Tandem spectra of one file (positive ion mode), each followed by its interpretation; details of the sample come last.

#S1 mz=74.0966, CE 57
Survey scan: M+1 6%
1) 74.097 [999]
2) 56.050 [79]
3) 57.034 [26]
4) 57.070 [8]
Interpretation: Ion formula probably C4H12N+. Observed at 11.5 min.

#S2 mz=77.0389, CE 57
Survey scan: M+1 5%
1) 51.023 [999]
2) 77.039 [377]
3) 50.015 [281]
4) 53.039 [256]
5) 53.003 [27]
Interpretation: The ion is C6H5+. May be an in-source fragment. Observed at 11.6 min.

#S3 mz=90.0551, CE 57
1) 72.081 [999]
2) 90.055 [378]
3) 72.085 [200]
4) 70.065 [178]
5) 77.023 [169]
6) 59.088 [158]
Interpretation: The ion is C3H8NO2+. Some main peaks are unassigned, so the spectrum may be mixed. Observed at 11.6 min.

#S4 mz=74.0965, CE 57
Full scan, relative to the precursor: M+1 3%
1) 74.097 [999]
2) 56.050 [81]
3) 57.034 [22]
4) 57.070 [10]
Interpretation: Precursor loses NH3 to 57.070. Ion formula probably C4H12N+. Observed at 11.6 min.

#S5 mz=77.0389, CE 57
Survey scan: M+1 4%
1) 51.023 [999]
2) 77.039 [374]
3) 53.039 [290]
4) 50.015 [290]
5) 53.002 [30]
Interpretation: Ion formula probably C6H5+. May be an in-source fragment. Observed at 11.6 min.

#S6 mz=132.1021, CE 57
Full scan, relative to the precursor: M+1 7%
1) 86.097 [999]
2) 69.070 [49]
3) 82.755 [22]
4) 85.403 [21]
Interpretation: Precursor loses CH2O2 to 86.097. Fragments: 86.097 C5H12N+, 69.070 C5H9+. C6H14NO2+; most likely C6H13NO2 as [M+H]+. No structure assigned. Class: Carboxylic acids and derivatives. Observed at 11.7 min.
Chance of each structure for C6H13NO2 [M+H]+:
- Leucine, CC(C)CC(N)C(=O)O (32%)
- Isoleucine, CCC(C)C(N)C(=O)O (9%)
- Norleucine, CCCCC(N)C(=O)O (3%)
- not listed (56%)

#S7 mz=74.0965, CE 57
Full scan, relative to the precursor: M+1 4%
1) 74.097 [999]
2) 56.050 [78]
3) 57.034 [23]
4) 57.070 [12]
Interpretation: Precursor loses NH3 to 57.070. Ion formula probably C4H12N+. Observed at 11.7 min.

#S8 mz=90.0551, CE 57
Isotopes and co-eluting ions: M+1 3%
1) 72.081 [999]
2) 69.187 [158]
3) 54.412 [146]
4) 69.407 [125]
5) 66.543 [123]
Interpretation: The ion is C3H8NO2+. This scan alone may not settle the call. Some main peaks are unassigned, so the spectrum may be mixed. Observed at 11.7 min.

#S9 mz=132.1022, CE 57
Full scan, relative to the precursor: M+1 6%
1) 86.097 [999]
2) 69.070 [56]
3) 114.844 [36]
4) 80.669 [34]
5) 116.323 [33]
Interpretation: Precursor loses CH2O2 to 86.097. Peaks explained: 86.097 C5H12N+, 69.070 C5H9+. C6H14NO2+; most likely C6H13NO2 as [M+H]+. No structure assigned. Class: Carboxylic acids and derivatives. Observed at 11.7 min.
Chance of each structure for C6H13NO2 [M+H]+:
- Leucine, CC(C)CC(N)C(=O)O (32%)
- Isoleucine, CCC(C)C(N)C(=O)O (9%)
- Norleucine, CCCCC(N)C(=O)O (4%)
- not listed (55%)

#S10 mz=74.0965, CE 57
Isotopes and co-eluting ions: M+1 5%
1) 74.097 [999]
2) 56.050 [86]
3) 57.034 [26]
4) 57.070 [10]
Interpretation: Precursor loses NH3 to 57.070. Ion formula probably C4H12N+. Observed at 11.7 min.

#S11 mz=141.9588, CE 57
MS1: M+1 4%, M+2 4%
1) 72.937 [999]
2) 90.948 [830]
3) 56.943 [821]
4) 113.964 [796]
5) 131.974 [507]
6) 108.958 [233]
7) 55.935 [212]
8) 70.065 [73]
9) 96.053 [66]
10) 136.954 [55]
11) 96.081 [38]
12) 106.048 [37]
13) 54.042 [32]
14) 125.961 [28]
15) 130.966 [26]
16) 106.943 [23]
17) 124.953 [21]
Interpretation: Reads as inorganic or metal-containing ion. Observed at 11.8 min.

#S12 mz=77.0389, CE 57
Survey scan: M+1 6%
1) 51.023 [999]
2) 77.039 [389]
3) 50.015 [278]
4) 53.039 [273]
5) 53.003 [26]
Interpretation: Ion formula probably C6H5+. May be an in-source fragment. Observed at 11.8 min.

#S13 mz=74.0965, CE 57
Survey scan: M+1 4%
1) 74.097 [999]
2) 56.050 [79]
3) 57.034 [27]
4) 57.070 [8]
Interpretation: Precursor loses NH3 to 57.070. Ion formula probably C4H12N+. Observed at 11.8 min.

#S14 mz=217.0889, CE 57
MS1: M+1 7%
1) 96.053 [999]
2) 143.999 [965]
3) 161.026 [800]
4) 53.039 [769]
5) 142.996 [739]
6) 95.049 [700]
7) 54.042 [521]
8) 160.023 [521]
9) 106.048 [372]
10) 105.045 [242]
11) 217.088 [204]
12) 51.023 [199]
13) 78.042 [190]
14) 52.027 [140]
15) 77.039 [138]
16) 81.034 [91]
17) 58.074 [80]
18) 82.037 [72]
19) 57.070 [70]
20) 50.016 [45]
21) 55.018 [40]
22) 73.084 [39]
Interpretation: Reads as magnesium adduct ion (MgC4H16N3O4Na+). Observed at 11.8 min.

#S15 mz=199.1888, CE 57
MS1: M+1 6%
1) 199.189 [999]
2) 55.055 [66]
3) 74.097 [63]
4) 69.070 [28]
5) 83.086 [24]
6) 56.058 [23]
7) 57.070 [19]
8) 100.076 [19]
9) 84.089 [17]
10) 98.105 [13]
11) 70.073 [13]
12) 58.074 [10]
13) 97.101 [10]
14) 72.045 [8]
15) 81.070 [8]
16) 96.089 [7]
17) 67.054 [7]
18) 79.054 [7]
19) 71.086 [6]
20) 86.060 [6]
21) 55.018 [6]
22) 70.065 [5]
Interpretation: Fragments with one fitting formula: 74.097 C4H12N+. Formula: undetermined. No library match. Observed at 11.8 min.

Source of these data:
Species named by the depositors: Eggerthella lenta
Mass spectrometer: Thermo Q Exactive HF hybrid Orbitrap
Sample: sample: R_2243_TP4i_2; material: Bacterial culture supernatant; time: 56; strain: 2243; chromatography: HILIC; ACQUITY UPLC BEH Amide (150 x 2.1mm,1.7um); time point: TP4
Study: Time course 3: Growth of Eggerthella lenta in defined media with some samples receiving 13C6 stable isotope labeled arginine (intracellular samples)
